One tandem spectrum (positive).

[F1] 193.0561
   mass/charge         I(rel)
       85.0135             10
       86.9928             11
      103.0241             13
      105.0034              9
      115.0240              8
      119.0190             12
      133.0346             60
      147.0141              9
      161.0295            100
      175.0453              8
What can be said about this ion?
Losses from the precursor: CH4O to 161.0295, C2H4O2 to 133.0346. Retention time: 0.3 min.

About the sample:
Organism or sample type: Mus musculus
Acquired on: Q Exactive
Study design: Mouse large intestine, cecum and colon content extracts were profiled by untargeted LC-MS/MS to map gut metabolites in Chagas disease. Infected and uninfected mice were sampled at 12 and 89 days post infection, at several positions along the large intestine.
Run details: treatment: Trypanosoma cruzi infection; method: reverse phase C8, positive ESI, Q Exactive Plus, ddMS2; time: 12 days post infection; material: colon contents
Dataset: Mice GIMap Large-Intestine Positive
Repository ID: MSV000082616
